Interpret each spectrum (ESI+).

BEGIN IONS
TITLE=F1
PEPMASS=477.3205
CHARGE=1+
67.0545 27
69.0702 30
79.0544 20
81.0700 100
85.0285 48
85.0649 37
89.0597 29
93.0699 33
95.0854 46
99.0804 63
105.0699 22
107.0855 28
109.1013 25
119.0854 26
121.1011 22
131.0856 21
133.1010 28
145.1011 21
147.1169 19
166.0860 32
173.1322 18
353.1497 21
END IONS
Fragments with one fitting formula: 173.1322 C13H17+, 147.1169 C11H15+, 145.1011 C11H13+, 133.1010 C10H13+, 131.0856 C10H11+, 119.0854 C9H11+, 109.1013 C8H13+, 107.0855 C8H11+, 105.0699 C8H9+, 95.0854 C7H11+, 93.0699 C7H9+, 89.0597 C4H9O2+, 85.0285 C4H5O2+, 81.0700 C6H9+, 79.0544 C6H7+, 69.0702 C5H9+, 67.0545 C5H7+. Formula: undetermined. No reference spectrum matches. RT = 4.7 min

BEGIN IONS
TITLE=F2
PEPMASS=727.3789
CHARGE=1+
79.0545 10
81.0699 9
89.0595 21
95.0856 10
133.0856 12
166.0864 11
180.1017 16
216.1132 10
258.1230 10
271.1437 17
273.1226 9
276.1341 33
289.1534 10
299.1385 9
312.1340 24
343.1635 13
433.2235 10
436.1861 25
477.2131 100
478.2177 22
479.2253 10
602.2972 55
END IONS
Fragments with one fitting formula: 95.0856 C7H11+, 89.0595 C4H9O2+, 81.0699 C6H9+, 79.0545 C6H7+. Formula: undetermined. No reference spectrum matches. RT = 4.9 min

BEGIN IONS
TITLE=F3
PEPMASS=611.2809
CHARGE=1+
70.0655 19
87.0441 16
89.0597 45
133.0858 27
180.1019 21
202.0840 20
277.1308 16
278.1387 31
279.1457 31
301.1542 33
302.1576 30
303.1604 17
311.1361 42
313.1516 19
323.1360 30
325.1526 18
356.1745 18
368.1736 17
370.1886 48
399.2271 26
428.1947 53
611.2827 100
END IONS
C33H40N4NaO6+; most likely C33H40N4O6 as [M+Na]+. No structure assigned. Likely class: Tetrapyrroles and derivatives. Confidence 0.86. RT = 4.5 min.
Candidates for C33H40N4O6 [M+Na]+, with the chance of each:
- 10% CC=C1C(=Cc2[nH]c(C=C3N=C(CC4NC(=O)C(CC)=C4C)C(C)=C3CCC(=O)O)c(CCC(=O)O)c2C)NC(=O)C1C (in silico)
- 90% none of these
Peaks:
- 70.0655 = C4H8N+
- 87.0441 = C4H7O2+
- 180.1019 = C10H14NO2+
- 202.0840 = C10H13NNaO2+
- 278.1387 = C15H20NO4+
- 301.1542 = C17H21N2O3+
- 302.1576 = C12H25NNaO6+
- 325.1526 = C17H22N2NaO3+
- 370.1886 = C22H25N3NaO+
- 611.2827 = C33H40N4NaO6+ (precursor)

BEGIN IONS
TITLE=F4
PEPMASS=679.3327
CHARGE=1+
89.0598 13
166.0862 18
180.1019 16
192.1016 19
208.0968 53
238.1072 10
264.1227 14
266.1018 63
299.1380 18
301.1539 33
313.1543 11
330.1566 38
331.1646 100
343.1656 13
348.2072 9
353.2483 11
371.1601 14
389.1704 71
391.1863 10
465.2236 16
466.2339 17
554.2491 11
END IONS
Fragments with one fitting formula: 89.0598 C4H9O2+. Formula: undetermined. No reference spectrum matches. RT = 4.6 min

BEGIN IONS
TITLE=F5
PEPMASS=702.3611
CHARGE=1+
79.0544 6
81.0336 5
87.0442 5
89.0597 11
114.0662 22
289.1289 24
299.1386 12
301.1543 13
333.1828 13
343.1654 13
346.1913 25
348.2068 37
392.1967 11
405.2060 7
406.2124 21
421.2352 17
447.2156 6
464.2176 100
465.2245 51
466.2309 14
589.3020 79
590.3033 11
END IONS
Fragments with one fitting formula: 89.0597 C4H9O2+, 79.0544 C6H7+. Formula: undetermined. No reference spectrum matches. RT = 4.8 min

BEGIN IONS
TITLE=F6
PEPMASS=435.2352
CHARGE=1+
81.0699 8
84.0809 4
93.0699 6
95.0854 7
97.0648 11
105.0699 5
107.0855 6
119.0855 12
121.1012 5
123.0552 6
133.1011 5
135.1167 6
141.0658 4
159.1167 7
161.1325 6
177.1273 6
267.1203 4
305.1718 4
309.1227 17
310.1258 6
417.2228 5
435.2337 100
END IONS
Fragments with one fitting formula: 161.1325 C12H17+, 159.1167 C12H15+, 141.0658 C6H9N2O2+, 135.1167 C10H15+, 133.1011 C10H13+, 119.0855 C9H11+, 107.0855 C8H11+, 105.0699 C8H9+, 95.0854 C7H11+, 93.0699 C7H9+, 84.0809 C5H10N+, 81.0699 C6H9+. Formula candidates: C20H31N6O5+ (score 0.23, explains 100%). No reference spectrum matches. RT = 4.7 min

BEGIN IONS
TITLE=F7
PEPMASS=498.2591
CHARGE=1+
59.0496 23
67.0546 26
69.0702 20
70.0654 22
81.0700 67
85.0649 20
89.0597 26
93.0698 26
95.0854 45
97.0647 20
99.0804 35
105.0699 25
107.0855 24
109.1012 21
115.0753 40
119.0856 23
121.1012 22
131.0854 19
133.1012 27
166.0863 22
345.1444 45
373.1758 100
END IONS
Fragments with one fitting formula: 133.1012 C10H13+, 131.0854 C10H11+, 119.0856 C9H11+, 109.1012 C8H13+, 107.0855 C8H11+, 105.0699 C8H9+, 95.0854 C7H11+, 93.0698 C7H9+, 89.0597 C4H9O2+, 81.0700 C6H9+, 70.0654 C4H8N+, 69.0702 C5H9+, 67.0546 C5H7+, 59.0496 C3H7O+. Formula candidates: C25H41NO7P+ (score 0.16, explains 100%). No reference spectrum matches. RT = 4.7 min

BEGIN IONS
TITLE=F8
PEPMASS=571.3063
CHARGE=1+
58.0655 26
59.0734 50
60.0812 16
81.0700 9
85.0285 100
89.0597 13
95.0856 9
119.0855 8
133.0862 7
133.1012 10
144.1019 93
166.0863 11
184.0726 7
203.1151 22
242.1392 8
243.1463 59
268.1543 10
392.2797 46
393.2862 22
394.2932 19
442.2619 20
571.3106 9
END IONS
Tentative composition C28H47N2O8S+. Confidence 0.61. RT = 4.6 min.
Peaks:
- 58.0655 = C3H8N+
- 60.0812 = C3H10N+
- 81.0700 = C6H9+
- 85.0285 = C4H5O2+
- 95.0856 = C7H11+
- 119.0855 = C9H11+
- 133.1012 = C10H13+
- 144.1019 = C7H14NO2+
- 166.0863 = C9H12NO2+
- 242.1392 = C12H20NO4+
- 268.1543 = C14H22NO4+
- 392.2797 = C23H38NO4+ (loss of C5H9NO4S)
- 393.2862 = C20H41O7+ (loss of C8H6N2OS)
- 394.2932 = C23H40NO4+ (loss of C5H7NO4S)
- 442.2619 = C23H40NO5S+ (loss of C5H7NO3)
- 571.3106 = C28H47N2O8S+ (precursor)

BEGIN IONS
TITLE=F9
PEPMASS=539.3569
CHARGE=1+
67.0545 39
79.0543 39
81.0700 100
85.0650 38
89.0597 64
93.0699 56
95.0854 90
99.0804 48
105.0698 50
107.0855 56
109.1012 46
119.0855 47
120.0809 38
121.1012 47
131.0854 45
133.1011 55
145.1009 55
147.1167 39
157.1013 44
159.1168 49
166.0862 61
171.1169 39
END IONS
Fragments with one fitting formula: 171.1169 C13H15+, 159.1168 C12H15+, 157.1013 C12H13+, 147.1167 C11H15+, 145.1009 C11H13+, 133.1011 C10H13+, 131.0854 C10H11+, 120.0809 C8H10N+, 119.0855 C9H11+, 109.1012 C8H13+, 107.0855 C8H11+, 105.0698 C8H9+, 95.0854 C7H11+, 93.0699 C7H9+, 89.0597 C4H9O2+, 85.0650 C5H9O+, 81.0700 C6H9+, 79.0543 C6H7+, 67.0545 C5H7+. Formula: undetermined. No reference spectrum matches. RT = 4.8 min

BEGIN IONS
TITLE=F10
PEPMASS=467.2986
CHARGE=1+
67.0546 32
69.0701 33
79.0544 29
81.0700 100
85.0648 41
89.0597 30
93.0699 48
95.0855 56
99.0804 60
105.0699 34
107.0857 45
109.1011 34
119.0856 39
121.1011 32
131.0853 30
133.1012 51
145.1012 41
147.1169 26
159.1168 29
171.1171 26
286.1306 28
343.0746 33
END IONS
Tentative composition C26H43O7+. Confidence 0.81. RT = 4.5 min.
Peaks:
- 67.0546 = C5H7+
- 69.0701 = C5H9+
- 79.0544 = C6H7+
- 81.0700 = C6H9+
- 85.0648 = C5H9O+
- 93.0699 = C7H9+
- 95.0855 = C7H11+
- 99.0804 = C6H11O+
- 105.0699 = C8H9+
- 107.0857 = C8H11+
- 109.1011 = C8H13+
- 119.0856 = C9H11+
- 131.0853 = C10H11+
- 133.1012 = C10H13+
- 145.1012 = C11H13+
- 147.1169 = C11H15+
- 159.1168 = C12H15+
- 171.1171 = C13H15+

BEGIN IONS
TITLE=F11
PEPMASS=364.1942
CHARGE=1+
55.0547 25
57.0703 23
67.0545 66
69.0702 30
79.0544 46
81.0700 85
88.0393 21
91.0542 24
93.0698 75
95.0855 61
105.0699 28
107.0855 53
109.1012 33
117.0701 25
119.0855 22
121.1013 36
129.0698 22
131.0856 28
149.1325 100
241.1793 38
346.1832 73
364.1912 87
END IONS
Precursor loses H2O to 346.1832. Formula candidates: C16H30NO8+ (score 0.60, explains 93%); C20H30NO3S+ (score 0.39, explains 100%). Under C16H30NO8+: main product ions: 241.1793 C14H25O3+, 149.1325 C11H17+, 131.0856 C10H11+, 129.0698 C10H9+, 119.0855 C9H11+, 117.0701 C9H9+, 109.1012 C8H13+, 107.0855 C8H11+, 105.0699 C8H9+, 95.0855 C7H11+, 93.0698 C7H9+, 91.0542 C7H7+, 88.0393 C3H6NO2+, 81.0700 C6H9+, 79.0544 C6H7+, 69.0702 C5H9+, 67.0545 C5H7+, 57.0703 C4H9+, 55.0547 C4H7+. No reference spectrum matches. RT = 4.9 min

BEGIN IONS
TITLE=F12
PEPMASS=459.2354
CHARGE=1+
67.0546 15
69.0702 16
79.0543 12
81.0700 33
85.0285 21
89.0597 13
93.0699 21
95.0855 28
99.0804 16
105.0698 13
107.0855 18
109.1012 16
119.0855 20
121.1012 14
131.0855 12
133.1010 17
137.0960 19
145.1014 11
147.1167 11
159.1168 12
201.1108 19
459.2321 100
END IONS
Fragments with one fitting formula: 159.1168 C12H15+, 147.1167 C11H15+, 145.1014 C11H13+, 133.1010 C10H13+, 131.0855 C10H11+, 119.0855 C9H11+, 109.1012 C8H13+, 107.0855 C8H11+, 105.0698 C8H9+, 95.0855 C7H11+, 93.0699 C7H9+, 89.0597 C4H9O2+, 85.0285 C4H5O2+, 81.0700 C6H9+, 79.0543 C6H7+, 69.0702 C5H9+, 67.0546 C5H7+. Formula: undetermined. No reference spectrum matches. RT = 4.8 min

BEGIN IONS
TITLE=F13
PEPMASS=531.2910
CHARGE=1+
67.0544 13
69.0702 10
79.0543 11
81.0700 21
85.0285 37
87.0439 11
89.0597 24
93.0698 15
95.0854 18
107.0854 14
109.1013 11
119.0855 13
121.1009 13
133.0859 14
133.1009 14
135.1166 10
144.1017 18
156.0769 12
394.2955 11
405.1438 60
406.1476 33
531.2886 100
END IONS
Fragments with one fitting formula: 135.1166 C10H15+, 133.1009 C10H13+, 119.0855 C9H11+, 109.1013 C8H13+, 107.0854 C8H11+, 95.0854 C7H11+, 93.0698 C7H9+, 89.0597 C4H9O2+, 87.0439 C4H7O2+, 85.0285 C4H5O2+, 81.0700 C6H9+, 79.0543 C6H7+, 69.0702 C5H9+, 67.0544 C5H7+. Formula: undetermined. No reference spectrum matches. RT = 4.7 min

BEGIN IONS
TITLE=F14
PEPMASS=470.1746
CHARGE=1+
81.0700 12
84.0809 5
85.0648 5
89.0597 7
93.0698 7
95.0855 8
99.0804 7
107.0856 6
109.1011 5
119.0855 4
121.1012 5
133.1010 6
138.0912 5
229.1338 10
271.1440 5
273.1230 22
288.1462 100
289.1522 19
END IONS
Fragments with one fitting formula: 133.1010 C10H13+, 107.0856 C8H11+, 95.0855 C7H11+, 93.0698 C7H9+, 89.0597 C4H9O2+, 81.0700 C6H9+. Formula: undetermined. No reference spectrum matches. RT = 4.5 min

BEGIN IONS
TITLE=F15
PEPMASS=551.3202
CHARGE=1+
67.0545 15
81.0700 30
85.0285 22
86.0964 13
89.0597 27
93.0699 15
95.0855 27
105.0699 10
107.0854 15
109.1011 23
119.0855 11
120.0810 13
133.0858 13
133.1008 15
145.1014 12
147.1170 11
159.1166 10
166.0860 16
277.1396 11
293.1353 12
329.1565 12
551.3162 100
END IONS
Fragments with one fitting formula: 159.1166 C12H15+, 147.1170 C11H15+, 145.1014 C11H13+, 133.1008 C10H13+, 120.0810 C8H10N+, 119.0855 C9H11+, 109.1011 C8H13+, 107.0854 C8H11+, 105.0699 C8H9+, 95.0855 C7H11+, 93.0699 C7H9+, 89.0597 C4H9O2+, 86.0964 C5H12N+, 85.0285 C4H5O2+, 81.0700 C6H9+, 67.0545 C5H7+. Formula: undetermined. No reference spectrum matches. RT = 4.8 min

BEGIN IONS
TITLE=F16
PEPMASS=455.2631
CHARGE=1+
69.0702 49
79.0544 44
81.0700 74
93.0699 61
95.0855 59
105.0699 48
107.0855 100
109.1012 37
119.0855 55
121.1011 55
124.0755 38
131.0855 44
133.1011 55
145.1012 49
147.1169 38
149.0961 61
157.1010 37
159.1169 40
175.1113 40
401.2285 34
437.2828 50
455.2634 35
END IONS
Fragments with one fitting formula: 159.1169 C12H15+, 157.1010 C12H13+, 147.1169 C11H15+, 145.1012 C11H13+, 133.1011 C10H13+, 131.0855 C10H11+, 119.0855 C9H11+, 109.1012 C8H13+, 107.0855 C8H11+, 105.0699 C8H9+, 95.0855 C7H11+, 93.0699 C7H9+, 81.0700 C6H9+, 79.0544 C6H7+, 69.0702 C5H9+. Formula: undetermined. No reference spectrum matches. RT = 4.4 min

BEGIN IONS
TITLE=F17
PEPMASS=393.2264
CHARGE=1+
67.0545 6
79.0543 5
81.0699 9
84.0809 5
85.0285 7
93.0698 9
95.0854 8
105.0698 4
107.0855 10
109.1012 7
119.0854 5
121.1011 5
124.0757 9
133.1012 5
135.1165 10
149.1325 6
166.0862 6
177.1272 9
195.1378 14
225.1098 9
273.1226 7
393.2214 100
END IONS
Fragments with one fitting formula: 149.1325 C11H17+, 135.1165 C10H15+, 133.1012 C10H13+, 119.0854 C9H11+, 109.1012 C8H13+, 107.0855 C8H11+, 105.0698 C8H9+, 95.0854 C7H11+, 93.0698 C7H9+, 85.0285 C4H5O2+, 84.0809 C5H10N+, 81.0699 C6H9+, 79.0543 C6H7+, 67.0545 C5H7+. Formula: undetermined. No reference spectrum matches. RT = 4.7 min

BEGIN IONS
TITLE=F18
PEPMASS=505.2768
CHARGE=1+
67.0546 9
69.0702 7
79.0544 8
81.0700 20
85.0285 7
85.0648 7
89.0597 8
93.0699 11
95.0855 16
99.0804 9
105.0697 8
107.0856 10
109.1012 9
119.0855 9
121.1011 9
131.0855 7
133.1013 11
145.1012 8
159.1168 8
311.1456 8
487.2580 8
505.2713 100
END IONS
Fragments with one fitting formula: 159.1168 C12H15+, 145.1012 C11H13+, 133.1013 C10H13+, 131.0855 C10H11+, 119.0855 C9H11+, 109.1012 C8H13+, 107.0856 C8H11+, 105.0697 C8H9+, 95.0855 C7H11+, 93.0699 C7H9+, 89.0597 C4H9O2+, 85.0285 C4H5O2+, 81.0700 C6H9+, 79.0544 C6H7+, 69.0702 C5H9+, 67.0546 C5H7+. Formula: undetermined. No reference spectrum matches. RT = 4.8 min

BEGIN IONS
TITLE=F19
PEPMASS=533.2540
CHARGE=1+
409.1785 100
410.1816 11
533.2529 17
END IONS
Tentative composition C27H42NaO7S+. This ion alone may not settle the call. Some main peaks are unassigned, so the spectrum may be mixed. RT = 4.5 min

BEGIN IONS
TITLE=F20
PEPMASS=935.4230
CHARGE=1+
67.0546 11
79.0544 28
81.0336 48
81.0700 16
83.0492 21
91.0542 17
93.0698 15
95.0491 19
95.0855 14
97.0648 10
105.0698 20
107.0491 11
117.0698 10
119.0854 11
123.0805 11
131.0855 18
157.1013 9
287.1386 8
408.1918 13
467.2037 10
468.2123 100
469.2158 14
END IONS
C50H59N6O12+; most likely C25H29N3O6 as [2M+H]+. No structure assigned. This ion alone may not settle the call. Confidence 0.76. RT = 4.5 min.
Peaks:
- 67.0546 = C5H7+
- 79.0544 = C6H7+
- 81.0336 = C5H5O+
- 81.0700 = C6H9+
- 83.0492 = C5H7O+
- 91.0542 = C7H7+
- 93.0698 = C7H9+
- 95.0491 = C6H7O+
- 95.0855 = C7H11+
- 97.0648 = C6H9O+
- 105.0698 = C8H9+
- 107.0491 = C7H7O+
- 117.0698 = C9H9+
- 119.0854 = C9H11+
- 123.0805 = C8H11O+
- 131.0855 = C10H11+
- 157.1013 = C12H13+
- 287.1386 = C16H19N2O3+
- 468.2123 = C25H30N3O6+

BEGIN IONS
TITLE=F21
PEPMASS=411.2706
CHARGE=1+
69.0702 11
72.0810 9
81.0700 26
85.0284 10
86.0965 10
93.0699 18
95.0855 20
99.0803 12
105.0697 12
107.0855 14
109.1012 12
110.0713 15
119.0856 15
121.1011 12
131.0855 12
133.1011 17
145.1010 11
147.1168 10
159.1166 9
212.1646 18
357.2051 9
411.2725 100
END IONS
Fragments with one fitting formula: 159.1166 C12H15+, 147.1168 C11H15+, 145.1010 C11H13+, 133.1011 C10H13+, 131.0855 C10H11+, 119.0856 C9H11+, 109.1012 C8H13+, 107.0855 C8H11+, 105.0697 C8H9+, 95.0855 C7H11+, 93.0699 C7H9+, 86.0965 C5H12N+, 85.0284 C4H5O2+, 81.0700 C6H9+, 72.0810 C4H10N+, 69.0702 C5H9+. Formula: undetermined. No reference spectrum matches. RT = 4.7 min

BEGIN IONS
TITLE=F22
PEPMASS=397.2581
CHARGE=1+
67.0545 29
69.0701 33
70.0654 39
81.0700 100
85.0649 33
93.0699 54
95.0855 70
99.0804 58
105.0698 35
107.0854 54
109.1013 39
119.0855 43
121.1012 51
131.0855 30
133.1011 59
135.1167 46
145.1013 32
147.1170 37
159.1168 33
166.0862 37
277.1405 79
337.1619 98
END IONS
Fragments with one fitting formula: 159.1168 C12H15+, 147.1170 C11H15+, 145.1013 C11H13+, 135.1167 C10H15+, 133.1011 C10H13+, 131.0855 C10H11+, 119.0855 C9H11+, 109.1013 C8H13+, 107.0854 C8H11+, 105.0698 C8H9+, 95.0855 C7H11+, 93.0699 C7H9+, 81.0700 C6H9+, 70.0654 C4H8N+, 69.0701 C5H9+, 67.0545 C5H7+. Formula: undetermined. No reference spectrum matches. RT = 4.7 min

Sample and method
Sample origin: Homo sapiens
Mass spectrometer: Q Exactive
Study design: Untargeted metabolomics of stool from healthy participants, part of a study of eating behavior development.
Method: C18 RP-UHPLC, Q Exactive, positive mode
Extract: ethanol-water (9:1)
Clinical group: healthy
Material: stool
Dataset: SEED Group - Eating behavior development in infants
